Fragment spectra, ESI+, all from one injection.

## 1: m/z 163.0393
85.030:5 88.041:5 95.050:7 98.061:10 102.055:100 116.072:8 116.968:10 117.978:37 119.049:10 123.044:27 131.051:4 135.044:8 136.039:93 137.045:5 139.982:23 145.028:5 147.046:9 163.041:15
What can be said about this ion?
Best ion formula, uncertain: C9H7O3+. Some main peaks are unassigned, so the spectrum may be mixed. Eluted at 32 s.

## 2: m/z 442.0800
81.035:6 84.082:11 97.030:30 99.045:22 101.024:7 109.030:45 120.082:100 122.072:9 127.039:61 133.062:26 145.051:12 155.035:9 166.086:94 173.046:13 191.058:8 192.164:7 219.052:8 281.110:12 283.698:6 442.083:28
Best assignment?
By mass alone: 145.051 C7H5N4+, 127.039 C6H7O3+, 101.024 C4H5O3+. Eluted at 37 s.

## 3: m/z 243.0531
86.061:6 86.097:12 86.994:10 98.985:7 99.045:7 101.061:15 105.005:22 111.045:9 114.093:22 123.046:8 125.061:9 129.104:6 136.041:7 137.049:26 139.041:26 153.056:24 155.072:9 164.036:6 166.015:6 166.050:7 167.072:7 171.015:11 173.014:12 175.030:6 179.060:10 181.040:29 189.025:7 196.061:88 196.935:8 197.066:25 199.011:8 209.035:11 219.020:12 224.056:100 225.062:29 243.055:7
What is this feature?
Composition C11H12KN2O2+; not identified further. Another ion of the same compound would help confirm this. Some main peaks are unassigned, so the spectrum may be mixed. Eluted at 39 s.

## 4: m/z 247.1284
84.045:56[C4H6NO+] 85.030:4[C4H5O2+] 86.097:27[C5H12N+] 88.041:8 113.965:4 118.087:100[C5H12NO2+] 130.050:26[C5H8NO3+] 132.103:8 155.119:7[C8H15N2O+] 156.104:8 184.097:42[C9H14NO3+] 185.102:4 188.073:9 201.126:13 230.102:27[C10H16NO5+] 247.129:41[precursor]
What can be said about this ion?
[M+H]+ of C10H18N2O5; best candidate, uncertain: gamma-glutamylvaline, CC(C)C(NC(=O)CCC(N)C(=O)O)C(=O)O. Class: Carboxylic acids and derivatives. Estimated probability 0.69. Eluted at 35 s.
Structure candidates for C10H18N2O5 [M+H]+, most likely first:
  gamma-glutamylvaline, CC(C)C(NC(=O)CCC(N)C(=O)O)C(=O)O 0.69
  2-amino-5-[[(1S)-1-carboxybutyl]amino]-5-oxopentanoic acid, CCCC(NC(=O)CCC(N)C(=O)O)C(=O)O 0.08
  something else 0.23

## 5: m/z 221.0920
90.055:12[C3H8NO2+] 130.065:17[C9H8N+] 132.045:7[C8H6NO+] 157.076:7[C10H9N2+] 158.060:33[C10H8NO+] 175.087:100[C10H11N2O+] 176.090:13 176.107:7 202.107:6 221.092:23[precursor]
Which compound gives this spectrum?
[M+H]+ of C11H12N2O3; best candidate, uncertain: Oxindolylalanine, NC(CC1C(=O)Nc2ccccc21)C(=O)O. Estimated probability 0.62. Eluted at 37 s.
Structure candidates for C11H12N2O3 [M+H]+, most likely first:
  Oxindolylalanine, NC(CC1C(=O)Nc2ccccc21)C(=O)O 0.62
  O=C(O)C1CC2c3ccccc3NOC2N1 0.04
  2-(3-amino-2-oxo-3,4-dihydro-1H-quinolin-4-yl)acetic acid, NC1C(=O)Nc2ccccc2C1CC(=O)O 0.04
  O=C(O)C1CC2(O)c3ccccc3NC2N1 0.03
  something else 0.27

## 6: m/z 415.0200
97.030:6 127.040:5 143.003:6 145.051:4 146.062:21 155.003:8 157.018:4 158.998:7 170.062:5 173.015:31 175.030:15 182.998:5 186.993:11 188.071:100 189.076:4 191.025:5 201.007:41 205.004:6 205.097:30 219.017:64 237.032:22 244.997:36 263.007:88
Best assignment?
Likely metal adduct ion. Estimated probability 0.69. Eluted at 47 s.

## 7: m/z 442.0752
81.035:8 85.030:8 97.030:28 99.046:24 101.024:11[C4H5O3+] 102.920:5 108.046:5 109.029:37[C6H5O2+] 127.039:100[C6H7O3+] 151.192:5 155.036:31 173.045:38[C7H9O5+] 190.073:7 219.053:29[C11H9NO4+•] 380.012:6 398.025:21[C14H15KO11+•] 409.475:6
Annotation?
[M+K]+ of C16H21NO11; a weak lead is COc1ccc2c(c1OC)OC(OC1OC(CO)C(O)C(O)C1O)C(=O)N2O or something close to it. Class: Organooxygen compounds. Another ion of the same compound would help confirm this. Estimated probability 0.61. Eluted at 51 s.

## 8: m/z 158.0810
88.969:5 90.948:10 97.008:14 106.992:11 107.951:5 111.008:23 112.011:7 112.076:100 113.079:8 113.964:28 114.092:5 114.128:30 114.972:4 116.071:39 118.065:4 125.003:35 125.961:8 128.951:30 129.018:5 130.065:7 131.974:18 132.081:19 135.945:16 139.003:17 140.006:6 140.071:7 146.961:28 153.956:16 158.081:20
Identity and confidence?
[M+H]+ of C7H11NO3; a weak lead is N-acetylproline, CC(=O)N1CCCC1C(=O)O or something close to it. Some main peaks are unassigned, so the spectrum may be mixed. Eluted at 38 s.

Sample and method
Sample origin: Zea mays
MS platform: Q-Exactive
Method: Q-Exactive LC-MS/MS
Health: healthy
Dataset: 3D-Maize I
Repository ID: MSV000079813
